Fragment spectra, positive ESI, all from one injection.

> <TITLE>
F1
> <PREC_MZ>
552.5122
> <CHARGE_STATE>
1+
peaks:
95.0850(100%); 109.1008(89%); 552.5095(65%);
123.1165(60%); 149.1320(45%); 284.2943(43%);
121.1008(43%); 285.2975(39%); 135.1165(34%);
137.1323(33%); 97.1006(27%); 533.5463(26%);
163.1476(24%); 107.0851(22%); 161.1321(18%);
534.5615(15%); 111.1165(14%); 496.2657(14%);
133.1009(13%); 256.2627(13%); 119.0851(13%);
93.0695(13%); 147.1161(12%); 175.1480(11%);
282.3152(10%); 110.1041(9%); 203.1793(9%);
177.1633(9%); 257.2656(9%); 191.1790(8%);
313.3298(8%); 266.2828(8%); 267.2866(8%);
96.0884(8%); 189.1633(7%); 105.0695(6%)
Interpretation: Candidate ion formulas, none certain: C38H66NO+ (83% of fragment height). If right, neutral C38H65NO, [M+H]+. Assuming C38H66NO+: peaks explained: 284.2943 C18H38NO+, 282.3152 C19H40N+, 266.2828 C18H36N+, 256.2627 C16H34NO+, 203.1793 C15H23+, 191.1790 C14H23+, 189.1633 C14H21+, 177.1633 C13H21+, 175.1480 C13H19+, 163.1476 C12H19+, 161.1321 C12H17+, 149.1320 C11H17+, 147.1161 C11H15+, 137.1323 C10H17+, 135.1165 C10H15+, 133.1009 C10H13+, 123.1165 C9H15+, 121.1008 C9H13+, 119.0851 C9H11+, 111.1165 C8H15+, 109.1008 C8H13+, 107.0851 C8H11+, 105.0695 C8H9+, 97.1006 C7H13+, 95.0850 C7H11+, 93.0695 C7H9+. It comes off at 23.3 min.

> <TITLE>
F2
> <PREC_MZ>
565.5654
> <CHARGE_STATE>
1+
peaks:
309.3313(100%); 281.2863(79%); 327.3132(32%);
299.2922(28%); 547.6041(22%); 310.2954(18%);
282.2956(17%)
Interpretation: Composition C36H73N2O2+; not identified further. This scan alone may not settle the call. It comes off at 23.3 min.

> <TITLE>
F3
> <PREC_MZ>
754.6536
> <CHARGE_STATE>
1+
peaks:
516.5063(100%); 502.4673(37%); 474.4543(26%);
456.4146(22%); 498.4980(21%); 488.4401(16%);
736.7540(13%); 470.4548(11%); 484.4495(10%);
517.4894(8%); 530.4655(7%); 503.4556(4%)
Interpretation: Composition C45H88NO7+; not identified further. This scan alone may not settle the call. It comes off at 23.3 min.

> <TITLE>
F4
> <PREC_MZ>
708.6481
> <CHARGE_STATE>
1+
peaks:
690.6392(100%) = C44H84NO4+ loss of H2O; 278.2475(66%) = C18H32NO+; 261.2210(51%) = C18H29O+;
260.2368(48%) = C18H30N+; 296.2581(36%) = C18H34NO2+; 672.6296(20%) = C44H82NO3+ loss of 2 H2O;
243.2104(17%) = C18H27+; 412.4146(14%) = C26H54NO2+; 708.6497(12%) = precursor;
654.6190(11%) = C44H80NO2+ loss of 3 H2O; 314.2687(10%) = C18H36NO3+; 95.0851(9%) = C7H11+;
496.4359(9%) = C30H58NO4+; 121.1010(9%) = C9H13+; 109.1009(7%) = C8H13+;
131.0855(7%) = C10H11+; 279.2312(7%) = C18H31O2+; 135.1167(6%) = C10H15+;
97.1008(6%) = C7H13+; 145.1011(5%) = C11H13+; 123.1165(4%) = C9H15+;
135.0802(4%) = C9H11O+
Interpretation: Likely the lipid Cer 44:2;O4 (C44H85NO5, [M+H]+). It comes off at 23.4 min.

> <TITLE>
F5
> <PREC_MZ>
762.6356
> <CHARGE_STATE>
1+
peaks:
183.9998(100%) = C3H7NO6P+; 744.7271(31%); 743.7306(15%)
Interpretation: Best ion formula, uncertain: C43H89NO7P+. This scan alone may not settle the call. It comes off at 23.4 min.

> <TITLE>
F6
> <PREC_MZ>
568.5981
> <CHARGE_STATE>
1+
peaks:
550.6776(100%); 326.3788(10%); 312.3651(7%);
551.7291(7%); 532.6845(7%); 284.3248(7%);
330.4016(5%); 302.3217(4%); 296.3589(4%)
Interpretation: Reads as inorganic or metal-containing ion. This scan alone may not settle the call. It comes off at 23.4 min.

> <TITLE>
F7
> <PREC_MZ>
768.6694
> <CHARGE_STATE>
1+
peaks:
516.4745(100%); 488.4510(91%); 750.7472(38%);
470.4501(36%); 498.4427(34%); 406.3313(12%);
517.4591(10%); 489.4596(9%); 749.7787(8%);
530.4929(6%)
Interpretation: Composition C46H90NO7+; not identified further. This scan alone may not settle the call. It comes off at 23.5 min.

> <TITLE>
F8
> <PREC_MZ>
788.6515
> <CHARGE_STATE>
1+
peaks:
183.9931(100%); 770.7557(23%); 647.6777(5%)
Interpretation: Best ion formula, uncertain: C45H91NO7P+. This scan alone may not settle the call. It comes off at 23.5 min.

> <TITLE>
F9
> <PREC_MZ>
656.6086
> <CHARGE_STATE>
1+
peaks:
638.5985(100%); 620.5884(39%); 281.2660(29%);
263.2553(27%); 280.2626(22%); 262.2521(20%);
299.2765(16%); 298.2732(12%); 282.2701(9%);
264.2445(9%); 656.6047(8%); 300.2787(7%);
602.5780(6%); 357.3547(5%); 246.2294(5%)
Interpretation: Best ion formula, uncertain: C40H80NO5+. The selected precursor is its M+2 isotope peak. It comes off at 23.5 min.

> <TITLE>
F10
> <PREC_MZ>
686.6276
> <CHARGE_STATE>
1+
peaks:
282.2788(100%) = C18H36NO+; 264.2683(45%) = C18H34N+; 668.6182(43%) = C41H82NO5+ loss of H2O;
300.2894(39%) = C18H38NO2+; 650.6081(34%) = C41H80NO4+ loss of 2 H2O; 265.2530(22%) = C18H33O+;
669.6221(21%); 632.5969(18%) = C41H78NO3+ loss of 3 H2O; 283.2822(17%);
252.2685(16%) = C17H34N+; 651.6122(16%); 633.6011(9%);
95.0852(7%) = C7H11+; 340.2843(6%) = C20H38NO3+; 301.2930(6%);
318.2999(6%) = C18H40NO3+; 109.1009(5%) = C8H13+; 97.1008(4%) = C7H13+;
350.3418(4%) = C23H44NO+
Interpretation: Tentatively the lipid Cer 41:0;O5 (C41H83NO6, [M+H]+). It comes off at 23.5 min.

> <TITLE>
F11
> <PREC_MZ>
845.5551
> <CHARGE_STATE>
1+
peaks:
567.2595(100%) = C33H35N4O5+; 523.2697(45%) = C32H35N4O3+; 549.2487(45%) = C33H33N4O4+;
845.5546(36%) = precursor; 539.2648(32%) = C32H35N4O4+; 827.5460(26%) = C53H71N4O4+ loss of H2O;
566.2510(24%) = C33H34N4O5+•; 537.2488(14%) = C32H33N4O4+; 522.2626(6%) = C34H36NO4+;
495.2750(6%) = C31H35N4O2+; 538.2570(5%) = C34H36NO5+; 449.2326(4%);
521.2542(4%) = C32H33N4O3+
Interpretation: C53H73N4O5+; most likely C53H72N4O5 as [M+H]+. No structure assigned. It comes off at 23.5 min.

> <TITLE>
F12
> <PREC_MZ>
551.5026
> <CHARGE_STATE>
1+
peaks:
551.5027(100%) = precursor; 95.0851(32%) = C7H11+; 109.1008(25%) = C8H13+;
239.2367(23%) = C16H31O+; 123.1166(17%) = C9H15+; 97.1007(12%) = C7H13+;
137.1322(8%) = C10H17+; 111.1165(5%) = C8H15+; 221.2259(5%) = C16H29+;
151.1479(3%) = C11H19+; 495.2636(3%); 165.1635(3%) = C12H21+;
125.1322(2%) = C9H17+; 100.0753(2%)
Interpretation: Composition C35H67O4+; not identified further. Class: Glycerolipids. It comes off at 23.5 min.

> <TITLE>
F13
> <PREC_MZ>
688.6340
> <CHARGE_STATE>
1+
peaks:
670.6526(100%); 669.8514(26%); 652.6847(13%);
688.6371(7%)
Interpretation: Composition C41H84NO6+; not identified further. The selected precursor is its M+2 isotope peak. It comes off at 23.6 min.

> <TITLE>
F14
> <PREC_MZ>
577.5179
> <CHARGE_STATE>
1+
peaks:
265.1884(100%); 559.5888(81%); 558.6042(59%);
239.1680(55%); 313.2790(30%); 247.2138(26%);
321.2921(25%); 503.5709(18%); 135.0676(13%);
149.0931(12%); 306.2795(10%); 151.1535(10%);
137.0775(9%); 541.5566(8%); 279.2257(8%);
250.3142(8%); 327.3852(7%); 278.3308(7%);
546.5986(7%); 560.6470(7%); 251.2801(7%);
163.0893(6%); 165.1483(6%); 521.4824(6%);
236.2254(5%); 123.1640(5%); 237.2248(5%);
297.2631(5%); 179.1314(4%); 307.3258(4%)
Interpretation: Composition C37H69O4+; not identified further. This scan alone may not settle the call. Much of the strong signal is not assigned to this ion. It comes off at 23.6 min.

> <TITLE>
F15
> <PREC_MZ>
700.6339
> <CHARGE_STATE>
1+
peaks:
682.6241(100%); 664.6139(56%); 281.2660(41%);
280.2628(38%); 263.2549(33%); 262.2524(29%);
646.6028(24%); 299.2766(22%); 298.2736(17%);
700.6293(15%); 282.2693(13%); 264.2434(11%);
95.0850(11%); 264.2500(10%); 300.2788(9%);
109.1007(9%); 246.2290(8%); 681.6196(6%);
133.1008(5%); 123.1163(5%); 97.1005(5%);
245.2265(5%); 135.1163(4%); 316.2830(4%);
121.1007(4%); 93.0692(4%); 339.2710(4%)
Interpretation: Best ion formula, uncertain: C42H84NO6+. The selected precursor is its M+2 isotope peak. It comes off at 23.6 min.

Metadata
Source given for the study: soil microbial community
MS platform: LTQ Orbitrap Velos Pro
Material: arid grassland soil
Time: 10 min after wet-up
Method: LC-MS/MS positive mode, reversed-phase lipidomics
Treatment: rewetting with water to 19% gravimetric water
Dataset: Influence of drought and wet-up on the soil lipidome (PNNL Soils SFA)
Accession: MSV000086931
